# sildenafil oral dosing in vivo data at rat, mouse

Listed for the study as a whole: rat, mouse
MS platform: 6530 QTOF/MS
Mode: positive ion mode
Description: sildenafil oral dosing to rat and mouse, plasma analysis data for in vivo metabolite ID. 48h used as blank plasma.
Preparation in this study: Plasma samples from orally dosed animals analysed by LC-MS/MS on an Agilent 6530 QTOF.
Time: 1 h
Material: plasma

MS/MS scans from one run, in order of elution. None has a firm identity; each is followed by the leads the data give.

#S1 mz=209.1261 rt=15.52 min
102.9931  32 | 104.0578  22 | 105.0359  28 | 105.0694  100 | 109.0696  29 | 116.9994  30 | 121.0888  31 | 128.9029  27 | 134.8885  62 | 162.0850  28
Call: The ion at 105.0694 would be the monomer if this is a proton-bound dimer. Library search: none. No confident formula. Fragments with one fitting formula: 105.0694 C8H9+.

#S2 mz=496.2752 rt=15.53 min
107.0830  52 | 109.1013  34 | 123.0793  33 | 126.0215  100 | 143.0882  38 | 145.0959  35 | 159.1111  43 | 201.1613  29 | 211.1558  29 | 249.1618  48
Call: Best ion formula, uncertain: C26H42NO6S+. This scan alone may not settle the call.

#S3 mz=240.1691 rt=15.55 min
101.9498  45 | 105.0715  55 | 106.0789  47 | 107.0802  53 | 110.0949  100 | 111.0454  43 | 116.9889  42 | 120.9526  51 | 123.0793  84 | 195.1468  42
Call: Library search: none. No confident formula. Precursor loses CH3NO to 195.1468.

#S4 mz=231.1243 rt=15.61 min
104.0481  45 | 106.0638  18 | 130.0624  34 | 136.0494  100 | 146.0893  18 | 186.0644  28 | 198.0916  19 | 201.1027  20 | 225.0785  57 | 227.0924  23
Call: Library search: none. No confident formula.

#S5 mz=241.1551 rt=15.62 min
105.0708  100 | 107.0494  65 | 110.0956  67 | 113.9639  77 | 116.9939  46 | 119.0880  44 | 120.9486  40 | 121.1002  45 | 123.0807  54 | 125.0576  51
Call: The ion is C12H21N2O3+. Some main peaks are unassigned, so the spectrum may be mixed.

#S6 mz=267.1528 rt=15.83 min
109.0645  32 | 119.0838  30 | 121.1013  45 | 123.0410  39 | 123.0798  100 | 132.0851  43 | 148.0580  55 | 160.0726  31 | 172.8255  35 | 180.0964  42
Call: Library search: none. No confident formula. Fragments with one fitting formula: 121.1013 C9H13+, 109.0645 C7H9O+.

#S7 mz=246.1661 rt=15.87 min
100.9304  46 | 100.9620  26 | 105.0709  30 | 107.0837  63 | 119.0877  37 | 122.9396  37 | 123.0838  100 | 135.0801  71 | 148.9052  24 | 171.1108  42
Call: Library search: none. No confident formula.

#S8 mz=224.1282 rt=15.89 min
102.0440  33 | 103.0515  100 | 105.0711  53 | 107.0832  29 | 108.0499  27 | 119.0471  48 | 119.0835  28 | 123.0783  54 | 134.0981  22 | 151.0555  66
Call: Best ion formula, uncertain: C12H18NO3+. This scan alone may not settle the call. Some main peaks are unassigned, so the spectrum may be mixed.

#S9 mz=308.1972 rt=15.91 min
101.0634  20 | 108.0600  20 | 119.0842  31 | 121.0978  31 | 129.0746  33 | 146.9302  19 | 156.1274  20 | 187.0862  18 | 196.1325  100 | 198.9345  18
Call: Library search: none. No confident formula.

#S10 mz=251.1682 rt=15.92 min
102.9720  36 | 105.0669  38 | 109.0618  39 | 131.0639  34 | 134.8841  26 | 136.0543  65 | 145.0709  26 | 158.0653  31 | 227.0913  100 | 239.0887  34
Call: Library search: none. No confident formula.

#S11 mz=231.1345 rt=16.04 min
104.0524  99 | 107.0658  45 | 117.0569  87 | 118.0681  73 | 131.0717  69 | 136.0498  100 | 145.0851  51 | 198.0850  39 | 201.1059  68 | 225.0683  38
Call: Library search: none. No confident formula.

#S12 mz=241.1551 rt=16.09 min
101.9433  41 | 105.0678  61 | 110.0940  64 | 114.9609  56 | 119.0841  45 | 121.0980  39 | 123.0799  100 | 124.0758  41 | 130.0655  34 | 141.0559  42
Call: Best ion formula, uncertain: C12H21N2O3+. Some main peaks are unassigned, so the spectrum may be mixed.

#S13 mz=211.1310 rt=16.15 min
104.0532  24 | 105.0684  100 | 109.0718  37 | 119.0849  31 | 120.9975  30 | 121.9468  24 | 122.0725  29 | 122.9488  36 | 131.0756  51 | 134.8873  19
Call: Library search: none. No confident formula.

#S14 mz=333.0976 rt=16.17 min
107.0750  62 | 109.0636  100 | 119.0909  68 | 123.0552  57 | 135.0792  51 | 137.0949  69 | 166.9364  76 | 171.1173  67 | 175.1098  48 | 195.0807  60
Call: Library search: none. No confident formula. Fragments with one fitting formula: 171.1173 C13H15+, 123.0552 C6H7N2O+.

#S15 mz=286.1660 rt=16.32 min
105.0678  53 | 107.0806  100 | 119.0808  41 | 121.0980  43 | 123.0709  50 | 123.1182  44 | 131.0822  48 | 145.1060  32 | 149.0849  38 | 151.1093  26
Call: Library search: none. No confident formula.

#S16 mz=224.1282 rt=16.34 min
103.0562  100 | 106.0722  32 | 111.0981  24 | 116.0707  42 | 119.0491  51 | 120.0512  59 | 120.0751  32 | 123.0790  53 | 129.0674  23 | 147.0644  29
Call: The ion is C12H18NO3+. This scan alone may not settle the call. Some main peaks are unassigned, so the spectrum may be mixed.

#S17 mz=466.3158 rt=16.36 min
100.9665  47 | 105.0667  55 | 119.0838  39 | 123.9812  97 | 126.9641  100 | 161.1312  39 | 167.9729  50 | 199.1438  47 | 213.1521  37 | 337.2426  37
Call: Best ion formula, uncertain: C26H44NO6+. This scan alone may not settle the call. Some main peaks are unassigned, so the spectrum may be mixed.

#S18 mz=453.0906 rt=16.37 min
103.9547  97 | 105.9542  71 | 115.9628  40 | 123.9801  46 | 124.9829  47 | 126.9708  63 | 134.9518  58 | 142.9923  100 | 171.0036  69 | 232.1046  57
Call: Likely inorganic or metal-containing ion. Confidence 0.65.

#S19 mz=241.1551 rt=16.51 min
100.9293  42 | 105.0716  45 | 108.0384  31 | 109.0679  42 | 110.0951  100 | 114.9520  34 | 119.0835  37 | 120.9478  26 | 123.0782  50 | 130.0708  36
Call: Best ion formula, uncertain: C12H21N2O3+. Some main peaks are unassigned, so the spectrum may be mixed.

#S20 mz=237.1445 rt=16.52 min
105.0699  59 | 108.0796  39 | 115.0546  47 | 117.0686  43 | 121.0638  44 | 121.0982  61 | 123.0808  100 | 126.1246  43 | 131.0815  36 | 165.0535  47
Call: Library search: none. No confident formula. Fragments with one fitting formula: 131.0815 C5H11N2O2+.

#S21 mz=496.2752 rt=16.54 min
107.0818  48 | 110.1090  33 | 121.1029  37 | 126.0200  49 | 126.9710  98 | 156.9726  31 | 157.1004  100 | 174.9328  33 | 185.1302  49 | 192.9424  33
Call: Best ion formula, uncertain: C26H42NO6S+. This scan alone may not settle the call.

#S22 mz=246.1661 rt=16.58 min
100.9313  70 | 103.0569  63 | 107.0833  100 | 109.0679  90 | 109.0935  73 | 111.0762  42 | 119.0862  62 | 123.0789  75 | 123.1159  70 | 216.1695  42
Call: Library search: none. No confident formula.

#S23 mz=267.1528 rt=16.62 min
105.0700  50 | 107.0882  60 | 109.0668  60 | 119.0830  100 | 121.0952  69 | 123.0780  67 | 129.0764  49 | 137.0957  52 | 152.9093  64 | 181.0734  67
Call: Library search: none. No confident formula. Precursor loses C6H10O4 to 121.0952. Fragments with one fitting formula: 137.0957 C9H13O+, 105.0700 C8H9+.

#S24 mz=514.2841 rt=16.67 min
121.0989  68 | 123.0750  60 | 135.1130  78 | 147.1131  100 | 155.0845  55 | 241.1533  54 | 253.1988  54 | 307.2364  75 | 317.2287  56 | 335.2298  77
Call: The ion is C26H44NO7S+. This scan alone may not settle the call.

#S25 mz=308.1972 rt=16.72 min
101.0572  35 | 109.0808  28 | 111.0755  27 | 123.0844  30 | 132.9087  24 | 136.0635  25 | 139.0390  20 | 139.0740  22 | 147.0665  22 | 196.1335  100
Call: Best ion formula, uncertain: C16H26N3O3+. Some main peaks are unassigned, so the spectrum may be mixed.

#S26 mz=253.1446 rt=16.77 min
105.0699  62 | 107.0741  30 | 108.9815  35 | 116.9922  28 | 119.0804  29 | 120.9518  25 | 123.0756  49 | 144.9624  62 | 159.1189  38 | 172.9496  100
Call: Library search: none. No confident formula. Fragments with one fitting formula: 105.0699 C8H9+.

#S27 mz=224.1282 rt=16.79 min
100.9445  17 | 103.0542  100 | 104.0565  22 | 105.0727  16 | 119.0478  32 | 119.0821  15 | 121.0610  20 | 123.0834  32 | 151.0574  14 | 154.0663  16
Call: Best ion formula, uncertain: C12H18NO3+. Some main peaks are unassigned, so the spectrum may be mixed.

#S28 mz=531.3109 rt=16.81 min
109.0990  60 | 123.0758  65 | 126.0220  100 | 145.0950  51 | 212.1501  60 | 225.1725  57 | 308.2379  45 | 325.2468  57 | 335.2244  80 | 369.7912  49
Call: Best ion formula, uncertain: C26H47N2O7S+. This scan alone may not settle the call.

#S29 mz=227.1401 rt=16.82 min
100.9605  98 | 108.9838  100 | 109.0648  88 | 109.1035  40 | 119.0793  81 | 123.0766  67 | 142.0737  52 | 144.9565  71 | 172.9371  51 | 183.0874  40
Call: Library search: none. No confident formula. Fragments with one fitting formula: 109.0648 C7H9O+.

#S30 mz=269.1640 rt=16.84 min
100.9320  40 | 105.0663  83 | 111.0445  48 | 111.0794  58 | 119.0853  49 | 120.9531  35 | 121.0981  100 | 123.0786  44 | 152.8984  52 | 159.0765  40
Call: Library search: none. No confident formula. Fragments with one fitting formula: 119.0853 C9H11+, 105.0663 C3H9N2O2+.

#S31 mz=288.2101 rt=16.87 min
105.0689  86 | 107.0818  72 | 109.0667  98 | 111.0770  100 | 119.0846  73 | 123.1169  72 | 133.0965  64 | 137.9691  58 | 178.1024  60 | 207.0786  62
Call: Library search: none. No confident formula. Fragments with one fitting formula: 123.1169 C9H15+.

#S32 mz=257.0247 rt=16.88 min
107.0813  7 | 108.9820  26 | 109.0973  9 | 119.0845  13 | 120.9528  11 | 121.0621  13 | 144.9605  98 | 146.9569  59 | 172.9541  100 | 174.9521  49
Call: Likely inorganic or metal-containing ion. Confidence 0.80.

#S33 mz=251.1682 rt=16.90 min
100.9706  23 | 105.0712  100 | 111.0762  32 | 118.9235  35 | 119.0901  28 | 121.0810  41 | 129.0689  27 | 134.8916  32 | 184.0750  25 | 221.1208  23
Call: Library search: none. No confident formula.

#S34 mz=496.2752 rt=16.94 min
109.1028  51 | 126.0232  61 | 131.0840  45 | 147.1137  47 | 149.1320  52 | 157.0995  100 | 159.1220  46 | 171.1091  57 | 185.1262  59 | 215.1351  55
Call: The ion is C26H42NO6S+. This scan alone may not settle the call.
